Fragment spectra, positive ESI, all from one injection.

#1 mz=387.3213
Vs (above 50% of base peak): 387.3204 [C21H43N2O4+ precursor], 115.0854 [C5H11N2O+]
S (20-50%): 369.3078 [C21H41N2O3+ (loss of H2O)], 385.1817, 133.0962 [C5H13N2O2+], 116.0683
M (5-20%): 351.2939, 370.3179, 167.1116, 370.2863, 87.0774, 158.0777, 159.0753 [C6H11N2O3+], 207.1696 [C9H23N2O3+]
-> Tentatively 3-hydroxyhexadecanoyl ornithine, CCCCCCCCCCCCCC(O)CC(=O)NC(CCCN)C(=O)O or a related isomer (C21H42N2O4, [M+H]+). Confidence 0.57. Retention time: 5.7 min.
Possible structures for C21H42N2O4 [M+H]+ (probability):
- 3-hydroxyhexadecanoyl ornithine, CCCCCCCCCCCCCC(O)CC(=O)NC(CCCN)C(=O)O (57%)
- other (43%)

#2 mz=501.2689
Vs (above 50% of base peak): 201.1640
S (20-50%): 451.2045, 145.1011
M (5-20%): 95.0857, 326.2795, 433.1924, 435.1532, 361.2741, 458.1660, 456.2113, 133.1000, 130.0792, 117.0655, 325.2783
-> Ion formula probably C25H41O10+. A better scan would help confirm this. Retention time: 5.6 min.

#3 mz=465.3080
Vs (above 50% of base peak): 324.2879 [C20H38NO2+]
S (20-50%): 264.2680, 306.2785, 325.2903
M (5-20%): 157.1223, 447.2961 [C22H44N2O5P+ (loss of H2O)], 99.0788 [C6H11O+], 465.3087 [C22H46N2O6P+ precursor], 307.2834, 404.2597, 184.0718 [C5H15NO4P+], 311.2655 [C18H35N2O2+], 448.2984, 155.0086 [C3H8O5P+]
-> Ion formula probably C22H46N2O6P+. Class: Organic phosphoric acids and derivatives. Confidence 0.75. Retention time: 5.3 min.

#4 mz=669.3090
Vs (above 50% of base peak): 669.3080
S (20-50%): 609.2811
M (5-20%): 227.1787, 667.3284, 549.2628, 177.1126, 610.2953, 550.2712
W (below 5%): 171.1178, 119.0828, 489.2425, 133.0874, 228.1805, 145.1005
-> Ion formula probably C31H50NaO14+. Retention time: 5.7 min.

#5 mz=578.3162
Vs (above 50% of base peak): 201.1620 [C15H21+]
S (20-50%): 501.2680, 502.2712 [C25H42O10+•]
M (5-20%): 261.1830 [C17H25O2+], 117.0676, 159.1155 [C12H15+], 131.0835 [C10H11+], 202.1637, 219.1752, 578.3188 [C27H48NO12+ precursor], 93.0690 [C7H9+], 145.0970, 263.1929, 89.0599 [C4H9O2+]
-> Ion formula probably C27H48NO12+. A better scan would help confirm this. Confidence 0.79. Retention time: 5.6 min.

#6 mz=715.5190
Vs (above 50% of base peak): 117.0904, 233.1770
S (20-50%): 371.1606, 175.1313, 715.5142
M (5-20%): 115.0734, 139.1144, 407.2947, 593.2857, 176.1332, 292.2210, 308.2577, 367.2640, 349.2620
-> The ion is C36H75O13+. A better scan would help confirm this. Retention time: 5.5 min.

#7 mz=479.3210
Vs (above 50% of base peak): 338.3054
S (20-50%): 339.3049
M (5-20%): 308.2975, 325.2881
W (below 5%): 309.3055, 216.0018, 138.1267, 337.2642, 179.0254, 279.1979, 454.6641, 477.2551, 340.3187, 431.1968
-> Ion formula probably C24H47O9+. A better scan would help confirm this. Retention time: 5.5 min.

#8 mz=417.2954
Vs (above 50% of base peak): 312.2522 [C18H34NO3+]
S (20-50%): 399.2827 [C21H39N2O5+ (loss of H2O)], 106.0473, 145.0614, 163.0676
M (5-20%): 97.0653, 284.2575, 95.0852 [C7H11+], 177.1681, 297.2034 [C17H29O4+], 313.2383, 133.0659, 294.2431, 167.1419 [C11H19O+]
-> Ion formula probably C21H41N2O6+. Confidence 0.82. Retention time: 5.6 min.

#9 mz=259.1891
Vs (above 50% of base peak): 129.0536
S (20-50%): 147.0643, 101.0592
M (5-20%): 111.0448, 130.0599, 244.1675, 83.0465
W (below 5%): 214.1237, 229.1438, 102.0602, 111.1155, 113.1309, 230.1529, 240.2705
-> Tentative formulas, best first: C14H27O4+ 0.80. The first would be C14H26O4 as [M+H]+. Assuming C14H27O4+: fragments: 147.0643 C6H11O4+, 129.0536 C6H9O3+, 101.0592 C5H9O2+. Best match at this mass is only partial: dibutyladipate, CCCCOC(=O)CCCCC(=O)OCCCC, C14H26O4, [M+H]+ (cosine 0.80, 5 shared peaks). Retention time: 5.5 min.

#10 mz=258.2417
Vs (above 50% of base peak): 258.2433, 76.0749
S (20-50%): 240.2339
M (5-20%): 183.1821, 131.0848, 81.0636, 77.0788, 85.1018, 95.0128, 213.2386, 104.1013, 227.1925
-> By mass alone: 76.0749 C3H10NO+. Tentative formulas, best first: C15H32NO2+ 0.79. The first would be C15H31NO2 as [M+H]+. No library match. Retention time: 5.6 min.

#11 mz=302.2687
Vs (above 50% of base peak): 302.2672 [C17H36NO3+ precursor], 92.0696 [C3H10NO2+], 284.2537
M (5-20%): 284.2180, 109.1020, 169.9230, 243.1274, 92.0460, 238.2608, 75.0625, 283.2887, 171.1353, 266.0183, 287.2012
-> Ion C17H36NO3+, likely [M+H]+ of C17H35NO3; structure open. Confidence 0.70. Retention time: 5.7 min.
Possible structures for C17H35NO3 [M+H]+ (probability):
- N-(2,3-dihydroxypropyl)tetradecanamide, CCCCCCCCCCCCCC(=O)NCC(O)CO (16%)
- other (84%)

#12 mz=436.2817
Vs (above 50% of base peak): 436.2814 [C21H43NO6P+ precursor]
S (20-50%): 264.2656 [C18H34N+]
M (5-20%): 282.2780 [C18H36NO+], 418.2700 [C21H41NO5P+ (loss of H2O)], 173.0215, 283.2807
W (below 5%): 155.0100 [C3H8O5P+], 362.2502, 142.0286, 265.2678, 95.0853 [C7H11+], 177.1615 [C13H21+], 109.0992, 121.1027
-> A weak lead: LPE O-16:2, C21H42NO6P, [M+H]+. Confidence 0.65. Retention time: 5.6 min.

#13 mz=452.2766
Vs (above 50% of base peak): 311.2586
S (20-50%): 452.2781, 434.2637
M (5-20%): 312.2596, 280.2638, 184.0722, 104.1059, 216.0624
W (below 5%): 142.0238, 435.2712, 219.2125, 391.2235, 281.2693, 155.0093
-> The ion is C21H43NO7P+. A better scan would help confirm this. Retention time: 5.4 min.

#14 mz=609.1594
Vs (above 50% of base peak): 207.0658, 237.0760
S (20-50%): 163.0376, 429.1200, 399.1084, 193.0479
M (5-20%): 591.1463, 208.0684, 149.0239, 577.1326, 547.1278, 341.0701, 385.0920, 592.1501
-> The ion is C31H29O13+. A better scan would help confirm this. Retention time: 5.6 min.

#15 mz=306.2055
Vs (above 50% of base peak): 244.1680 [C16H22NO+ (loss of C2H6O2)], 306.2055 [C18H28NO3+ precursor]
S (20-50%): 229.1451 [C15H19NO+•]
M (5-20%): 245.1709
W (below 5%): 230.1512, 188.1076, 173.0889, 246.1791
-> Ion C18H28NO3+, likely [M+H]+ of C18H27NO3; structure open. Confidence 0.81. Retention time: 5.6 min.

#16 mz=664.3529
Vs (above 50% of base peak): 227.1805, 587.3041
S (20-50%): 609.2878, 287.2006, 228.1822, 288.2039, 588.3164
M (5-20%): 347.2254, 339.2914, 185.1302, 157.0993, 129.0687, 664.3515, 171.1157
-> Ion formula probably C31H54NO14+. Another ion of the same compound would help confirm this. Retention time: 5.7 min.

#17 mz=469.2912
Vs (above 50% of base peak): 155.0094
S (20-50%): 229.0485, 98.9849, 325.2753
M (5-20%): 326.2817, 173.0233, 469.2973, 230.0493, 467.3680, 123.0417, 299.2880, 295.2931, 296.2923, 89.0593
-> The ion is C22H46O8P+. A better scan would help confirm this. Retention time: 5.6 min.

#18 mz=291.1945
Vs (above 50% of base peak): 249.1838 [C16H25O2+ (loss of C2H2O)], 291.1931 [C18H27O3+ precursor]
M (5-20%): 233.1530, 250.1886, 203.1062
W (below 5%): 217.1212 [C14H17O2+ (loss of C4H10O)], 189.0872, 161.0963, 201.1256, 191.1086, 177.0904, 129.0702, 147.0442, 151.0974
-> The ion is C18H27O3+. A better scan would help confirm this. Confidence 0.98. Retention time: 5.6 min.
Possible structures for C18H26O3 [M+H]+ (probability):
- Octinoxate, CCCCC(CC)COC(=O)C=Cc1ccc(OC)cc1 (23%)
- COc1cc(C)c(OC(C)=O)c2c1C(C)CCC2C(C)C (3%)
- other (74%)

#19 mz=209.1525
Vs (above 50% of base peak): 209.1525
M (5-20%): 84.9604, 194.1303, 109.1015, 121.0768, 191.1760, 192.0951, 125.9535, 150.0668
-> The ion is C13H21O2+. A better scan would help confirm this. Retention time: 5.3 min.

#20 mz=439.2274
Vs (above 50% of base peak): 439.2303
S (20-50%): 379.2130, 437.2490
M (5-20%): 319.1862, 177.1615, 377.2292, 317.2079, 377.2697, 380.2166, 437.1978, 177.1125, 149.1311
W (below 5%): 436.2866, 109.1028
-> By mass alone: 149.1311 C11H17+. No confident formula. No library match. Retention time: 5.6 min.

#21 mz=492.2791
Vs (above 50% of base peak): 175.1477 [C13H19+]
S (20-50%): 415.2357
M (5-20%): 133.0997 [C10H13+], 355.2071, 426.1404, 444.1584, 176.1518, 93.0688 [C7H9+], 119.0863, 416.2286, 95.0838 [C7H11+], 91.0532 [C7H7+], 437.1936, 195.0017
-> Ion formula probably C23H42NO10+. Confidence 0.59. Retention time: 5.4 min.

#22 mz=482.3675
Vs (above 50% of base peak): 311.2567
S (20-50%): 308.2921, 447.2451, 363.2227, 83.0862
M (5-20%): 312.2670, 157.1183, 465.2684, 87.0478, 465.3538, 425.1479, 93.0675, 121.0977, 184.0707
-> The ion is C24H52NO8+. A better scan would help confirm this. Some main peaks are unassigned, so the spectrum may be mixed. Retention time: 5.3 min.

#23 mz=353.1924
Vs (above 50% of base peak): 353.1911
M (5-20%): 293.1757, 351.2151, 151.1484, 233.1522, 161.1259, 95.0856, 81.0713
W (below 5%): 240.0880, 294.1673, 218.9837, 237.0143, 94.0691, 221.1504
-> The ion is C17H30NaO6+. A better scan would help confirm this. Retention time: 5.5 min.

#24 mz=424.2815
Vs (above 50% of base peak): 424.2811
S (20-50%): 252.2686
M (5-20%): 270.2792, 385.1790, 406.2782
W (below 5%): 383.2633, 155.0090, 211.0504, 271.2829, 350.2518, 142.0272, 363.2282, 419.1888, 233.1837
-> Ion formula probably C20H43NO6P+. Retention time: 5.6 min.

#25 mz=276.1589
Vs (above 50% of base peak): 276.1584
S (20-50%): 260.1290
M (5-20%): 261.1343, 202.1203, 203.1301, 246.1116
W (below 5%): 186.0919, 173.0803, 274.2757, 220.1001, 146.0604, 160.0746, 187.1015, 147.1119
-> Ion formula probably C16H22NO3+. A better scan would help confirm this. Retention time: 5.6 min.

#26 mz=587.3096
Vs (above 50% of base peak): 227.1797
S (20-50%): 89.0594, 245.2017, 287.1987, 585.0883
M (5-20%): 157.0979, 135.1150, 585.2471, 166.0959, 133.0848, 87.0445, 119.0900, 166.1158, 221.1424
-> By mass alone: 166.0959 C8H12N3O+, 133.0848 C6H13O3+, 89.0594 C4H9O2+. Possible markers: 133.0848 (polyethylene glycol unit), 89.0594 (polyethylene glycol unit). No confident formula. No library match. Retention time: 5.7 min.

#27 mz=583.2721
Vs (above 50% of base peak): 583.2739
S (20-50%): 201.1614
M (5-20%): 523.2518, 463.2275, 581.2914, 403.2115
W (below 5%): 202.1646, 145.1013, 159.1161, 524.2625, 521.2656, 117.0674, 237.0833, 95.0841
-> By mass alone: 159.1161 C12H15+, 95.0841 C7H11+. No confident formula. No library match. Retention time: 5.6 min.

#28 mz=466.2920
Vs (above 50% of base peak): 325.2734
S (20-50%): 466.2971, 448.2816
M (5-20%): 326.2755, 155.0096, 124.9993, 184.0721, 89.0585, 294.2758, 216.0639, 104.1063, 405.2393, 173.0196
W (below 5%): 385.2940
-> The ion is C22H45NO7P+. A better scan would help confirm this. Retention time: 5.7 min.

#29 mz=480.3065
Vs (above 50% of base peak): 311.2573 [C22H33N+•], 308.2936 [C20H38NO+]
S (20-50%): 121.1025
M (5-20%): 155.0123, 219.2122, 341.2306, 308.2575, 405.1555, 428.1790, 465.2570, 312.2565, 409.1551, 80.0567, 139.1109 [C9H15O+]
-> Ion C23H47NO7P+, likely [M+H]+ of C23H46NO7P; structure open. Class: Glycerophospholipids. A better scan would help confirm this. Confidence 0.81. Retention time: 5.3 min.

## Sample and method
Sample origin: Homo sapiens
Instrument: maXis
Study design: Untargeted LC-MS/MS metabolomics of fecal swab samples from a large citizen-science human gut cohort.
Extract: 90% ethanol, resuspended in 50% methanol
Material: feces
Data set: AmericanGut3K dataset
MassIVE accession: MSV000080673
